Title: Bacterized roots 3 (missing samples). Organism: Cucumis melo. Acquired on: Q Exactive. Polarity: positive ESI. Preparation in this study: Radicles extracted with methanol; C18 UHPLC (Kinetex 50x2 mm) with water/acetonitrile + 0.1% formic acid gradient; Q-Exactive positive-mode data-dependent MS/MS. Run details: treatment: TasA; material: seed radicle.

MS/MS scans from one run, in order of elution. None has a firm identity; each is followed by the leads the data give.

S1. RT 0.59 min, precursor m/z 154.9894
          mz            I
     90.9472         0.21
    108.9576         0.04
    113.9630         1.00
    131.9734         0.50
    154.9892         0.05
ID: Reads as inorganic or metal-containing ion. Confidence 0.80.

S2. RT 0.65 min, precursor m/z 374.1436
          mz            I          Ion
    107.0485         0.69     C7H7O+
    136.0610         1.00    C5H6N5+
    242.1024         0.05 C12H12N5O+
    268.1025         0.44 C10H14N5O4+
    374.1434         0.04 C17H20N5O5+ precursor
ID: Ion C17H20N5O5+, likely [M+H]+ of C17H19N5O5; structure open. Confidence 0.84.
Structure candidates for C17H19N5O5 [M+H]+, most likely first: N6-(4-Hydroxybenzyl)-adenosine, OCC1OC(n2cnc3c(NCc4ccc(O)cc4)ncnc32)C(O)C1O, p=0.30; other, p=0.70

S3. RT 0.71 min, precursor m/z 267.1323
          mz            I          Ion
     84.0440         0.13    C4H6NO+
    107.0486         0.06 C7H7O+ hydroxybenzyl
    121.0641         1.00 C8H9O+ (*CCc1ccc(O)cc1)
    130.0492         0.20 C5H8NO3+ (*C(=O)CCC(N)C(=O)O)
    138.0906         0.25 C8H12NO+ (*NCCc1ccc(O)cc1)
    147.0756         0.03
    221.1274         0.07 C12H17N2O2+ (loss of CH2O2)
    250.1061         0.21 C13H16NO4+ (loss of NH3)
    267.1327         0.18 C13H19N2O4+ precursor
ID: [M+H]+ of C13H18N2O4, probably gamma-glutamyltyramine, NC(CCC(=O)NCCc1ccc(O)cc1)C(=O)O. Confidence 0.72.
Structure candidates for C13H18N2O4 [M+H]+, most likely first: gamma-glutamyltyramine, NC(CCC(=O)NCCc1ccc(O)cc1)C(=O)O, p=0.72; NC(=O)CCC(NCCc1ccc(O)cc1)C(=O)O, p=0.03; other, p=0.25

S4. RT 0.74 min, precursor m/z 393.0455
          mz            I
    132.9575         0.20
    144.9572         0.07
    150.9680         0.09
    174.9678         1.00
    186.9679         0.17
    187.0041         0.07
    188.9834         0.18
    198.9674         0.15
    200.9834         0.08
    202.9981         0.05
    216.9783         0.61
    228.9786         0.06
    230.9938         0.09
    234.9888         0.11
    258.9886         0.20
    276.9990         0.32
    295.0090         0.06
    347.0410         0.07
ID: Likely iron adduct ion: FeC13H21O10+. Confidence 0.82.

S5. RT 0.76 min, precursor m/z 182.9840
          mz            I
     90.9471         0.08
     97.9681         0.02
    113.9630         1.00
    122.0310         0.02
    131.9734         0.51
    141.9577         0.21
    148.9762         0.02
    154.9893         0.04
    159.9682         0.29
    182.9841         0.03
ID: Reads as inorganic or metal-containing ion. Confidence 0.80.

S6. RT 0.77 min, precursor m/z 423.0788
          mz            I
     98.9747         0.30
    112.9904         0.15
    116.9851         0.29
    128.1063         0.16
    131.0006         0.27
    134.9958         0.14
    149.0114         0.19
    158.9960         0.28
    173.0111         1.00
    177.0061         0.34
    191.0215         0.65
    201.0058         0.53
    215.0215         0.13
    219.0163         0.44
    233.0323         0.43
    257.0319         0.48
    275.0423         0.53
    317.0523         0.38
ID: Reads as metal adduct ion. Confidence 0.66.

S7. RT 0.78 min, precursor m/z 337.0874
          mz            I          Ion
    107.0484         0.11     C7H7O+
    116.0701         0.02
    116.9848         0.03
    165.0289         0.02
    178.9781         0.07  C2H4NaO8+
    196.9879         0.03
    231.0975         0.04 C12H16NaO3+
    277.0666         0.04 C12H14NaO6+ (loss of C2H4O2)
    319.0780         0.15 C14H16NaO7+ (loss of H2O)
    337.0874         1.00 C14H18NaO8+ precursor
ID: Ion formula probably C14H18NaO8+. Another ion of the same compound would help confirm this. Confidence 0.73.

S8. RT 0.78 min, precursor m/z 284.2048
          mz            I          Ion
     88.0211         0.19
     89.0592         0.54    C4H9O2+
    107.0484         0.22     C7H7O+
    110.0205         0.20
    122.0085         0.57
    129.0304         0.08
    130.0492         0.06
    133.0852         0.53   C6H13O3+
    137.0590         0.18    C8H9O2+
    138.0621         0.24
    147.0756         0.07
    148.0793         0.04
    152.0559         0.06
    177.1111         0.08
    178.0576         0.69
    195.1219         0.04
    216.0619         0.14
    239.1475         1.00 C10H23O6+ (loss of C2H7N)
ID: Ion C12H30NO6+, likely [M+NH4]+ of C12H26O6; structure open. This scan alone may not settle the call. Confidence 0.86.
Structure candidates for C12H26O6 [M+NH4]+, most likely first: 3,6,9,12,15-Pentaoxaheptadecan-1-ol, CCOCCOCCOCCOCCOCCO, p=0.49; other, p=0.51

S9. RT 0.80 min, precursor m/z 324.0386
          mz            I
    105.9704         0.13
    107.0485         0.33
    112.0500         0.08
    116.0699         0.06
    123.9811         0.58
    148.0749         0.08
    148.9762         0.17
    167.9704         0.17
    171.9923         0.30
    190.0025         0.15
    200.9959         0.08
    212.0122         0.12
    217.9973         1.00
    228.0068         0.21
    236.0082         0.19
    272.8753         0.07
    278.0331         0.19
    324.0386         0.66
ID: Likely iron adduct ion: FeC12H16N2O5+. Confidence 0.53.

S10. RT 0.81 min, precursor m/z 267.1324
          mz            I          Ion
     84.0440         0.17    C4H6NO+
     95.0851         0.03
    107.0486         0.11     C7H7O+
    111.9839         0.05
    113.9630         0.23
    120.0801         0.04
    121.0640         1.00     C8H9O+
    130.0491         0.24   C5H8NO3+
    131.9732         0.12
    138.0905         0.28   C8H12NO+
    140.9987         0.07
    159.0095         0.03
    166.0852         0.07  C9H12NO2+
    200.0351         0.03
    203.0213         0.04
    221.1278         0.09 C12H17N2O2+ (loss of CH2O2)
    250.1062         0.26 C13H16NO4+ (loss of NH3)
    267.1327         0.21 C13H19N2O4+ precursor
ID: Tentatively gamma-glutamyltyramine, NC(CCC(=O)NCCc1ccc(O)cc1)C(=O)O (C13H18N2O4, [M+H]+). Confidence 0.68.
Structure candidates for C13H18N2O4 [M+H]+, most likely first: gamma-glutamyltyramine, NC(CCC(=O)NCCc1ccc(O)cc1)C(=O)O, p=0.68; NC(=O)CCC(NCCc1ccc(O)cc1)C(=O)O, p=0.03; other, p=0.29

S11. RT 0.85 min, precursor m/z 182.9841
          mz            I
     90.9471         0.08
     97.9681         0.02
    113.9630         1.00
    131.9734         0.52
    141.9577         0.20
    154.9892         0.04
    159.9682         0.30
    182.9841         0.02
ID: Reads as inorganic or metal-containing ion. Confidence 0.80.

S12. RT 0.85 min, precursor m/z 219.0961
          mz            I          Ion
     84.0440         0.60    C4H6NO+
     90.0544         0.91   C3H8NO2+
     91.0537         0.06      C7H7+
    128.0699         0.04 C6H10NO2+ (loss of C2H5NO3)
    130.0491         0.43 C5H8NO3+ (loss of C3H7NO2)
    131.0483         0.33
    136.9303         0.08
    146.0595         0.04
    154.9408         0.26
    156.0645         0.48 C7H10NO3+ (loss of CH5NO2)
    159.0432         0.41
    172.9515         1.00
    187.0377         0.13
    190.9624         0.44
    195.9678         0.14
    202.0697         0.31 C8H12NO5+ (loss of NH3)
    213.9791         0.05
    219.0946         0.18 C8H15N2O5+ precursor
ID: Ion C8H15N2O5+, likely [M+H]+ of C8H14N2O5; structure open. Confidence 0.99.
Structure candidates for C8H14N2O5 [M+H]+, most likely first: CC(NC(=O)CCC(N)C(=O)O)C(=O)O, p=0.46; other, p=0.54

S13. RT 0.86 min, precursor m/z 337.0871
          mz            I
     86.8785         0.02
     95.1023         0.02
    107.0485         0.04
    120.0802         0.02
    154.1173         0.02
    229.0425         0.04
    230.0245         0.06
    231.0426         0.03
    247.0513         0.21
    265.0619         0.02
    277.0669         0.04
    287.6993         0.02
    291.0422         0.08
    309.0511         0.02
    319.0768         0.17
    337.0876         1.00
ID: Ion formula probably C14H18NaO8+. Another ion of the same compound would help confirm this.

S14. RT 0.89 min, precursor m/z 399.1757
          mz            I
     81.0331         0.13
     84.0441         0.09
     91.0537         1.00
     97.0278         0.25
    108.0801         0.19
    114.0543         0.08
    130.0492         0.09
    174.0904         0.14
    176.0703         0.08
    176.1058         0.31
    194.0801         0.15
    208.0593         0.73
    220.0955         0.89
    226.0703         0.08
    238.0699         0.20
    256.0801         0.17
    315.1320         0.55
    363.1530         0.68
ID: Reads as metal adduct ion. Confidence 0.61.

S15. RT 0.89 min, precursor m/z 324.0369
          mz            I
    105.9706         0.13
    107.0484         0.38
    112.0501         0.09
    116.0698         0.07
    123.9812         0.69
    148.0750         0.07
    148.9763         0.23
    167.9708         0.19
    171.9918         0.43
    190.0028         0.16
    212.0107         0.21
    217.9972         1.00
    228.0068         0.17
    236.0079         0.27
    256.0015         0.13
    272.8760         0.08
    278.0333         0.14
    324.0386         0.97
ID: Likely iron adduct ion: FeC12H16N2O5+. Confidence 0.53.

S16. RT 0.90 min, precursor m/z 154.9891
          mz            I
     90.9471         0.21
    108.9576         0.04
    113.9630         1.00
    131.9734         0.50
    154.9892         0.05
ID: Reads as inorganic or metal-containing ion. Confidence 0.80.

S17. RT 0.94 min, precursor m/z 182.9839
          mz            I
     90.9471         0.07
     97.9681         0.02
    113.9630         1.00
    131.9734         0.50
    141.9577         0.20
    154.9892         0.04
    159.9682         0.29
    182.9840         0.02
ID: Reads as inorganic or metal-containing ion. Confidence 0.80.

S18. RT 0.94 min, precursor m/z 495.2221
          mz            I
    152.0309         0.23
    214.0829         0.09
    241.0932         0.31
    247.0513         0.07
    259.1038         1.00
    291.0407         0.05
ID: Candidate ion formulas, none certain: C29H32N2NaO4+ (score 0.15, explains 93%). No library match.

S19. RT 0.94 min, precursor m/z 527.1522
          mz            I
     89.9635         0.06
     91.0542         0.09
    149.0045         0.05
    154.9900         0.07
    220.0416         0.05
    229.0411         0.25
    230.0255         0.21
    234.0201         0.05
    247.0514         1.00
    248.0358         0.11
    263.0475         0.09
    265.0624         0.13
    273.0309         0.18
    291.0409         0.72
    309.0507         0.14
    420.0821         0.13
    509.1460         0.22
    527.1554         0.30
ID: By mass alone: 91.0542 C7H7+. Candidate ion formulas, none certain: C16H35N2O13S2+ (score 0.19, explains 100%). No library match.

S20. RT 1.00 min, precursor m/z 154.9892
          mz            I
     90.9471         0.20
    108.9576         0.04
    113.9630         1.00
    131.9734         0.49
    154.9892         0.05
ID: Reads as inorganic or metal-containing ion. Confidence 0.80.

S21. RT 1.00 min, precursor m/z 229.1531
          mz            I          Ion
     86.0960         0.60    C5H12N+
    116.0699         1.00  C5H10NO2+
    229.1534         0.14 C11H21N2O3+ precursor
ID: [M+H]+ of C11H20N2O3; a weak lead is H-Ile-Pro-OH, CCC(C)C(N)C(=O)N1CCCC1C(=O)O or something close to it. Class: Carboxylic acids and derivatives. Confidence 0.53.
Structure candidates for C11H20N2O3 [M+H]+, most likely first: H-Ile-Pro-OH, CCC(C)C(N)C(=O)N1CCCC1C(=O)O, p=0.43; Leucylproline, CC(C)CC(N)C(=O)N1CCCC1C(=O)O, p=0.25; other, p=0.32

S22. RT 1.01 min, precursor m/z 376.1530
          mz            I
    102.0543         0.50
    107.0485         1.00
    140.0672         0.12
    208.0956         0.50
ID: By mass alone: 107.0485 C7H7O+, 102.0543 C4H8NO2+. Candidate ion formulas, none certain: C18H27NNaO4S+ (score 0.15, explains 92%). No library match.

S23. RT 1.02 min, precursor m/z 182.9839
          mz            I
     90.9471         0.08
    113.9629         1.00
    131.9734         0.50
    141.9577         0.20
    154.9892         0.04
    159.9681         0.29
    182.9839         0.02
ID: Reads as inorganic or metal-containing ion. Confidence 0.80.

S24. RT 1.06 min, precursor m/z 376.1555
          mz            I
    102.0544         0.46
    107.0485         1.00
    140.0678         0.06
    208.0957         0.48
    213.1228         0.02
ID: Candidate ion formulas, none certain: C14H27NNaO9+ (score 0.72, explains 86%). The first would be C14H27NO9 as [M+Na]+. If C14H27NNaO9+: assigned ions: 208.0957 C11H14NO3+, 140.0678 C5H11NNaO2+, 107.0485 C7H7O+, 102.0544 C4H8NO2+. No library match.

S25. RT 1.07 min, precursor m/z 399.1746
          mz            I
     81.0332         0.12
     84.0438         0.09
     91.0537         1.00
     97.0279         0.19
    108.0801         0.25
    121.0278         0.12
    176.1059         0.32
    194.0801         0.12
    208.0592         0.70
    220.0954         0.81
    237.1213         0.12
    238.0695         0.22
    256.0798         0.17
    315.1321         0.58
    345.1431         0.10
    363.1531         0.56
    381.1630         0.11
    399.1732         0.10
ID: Reads as metal adduct ion. Confidence 0.61.
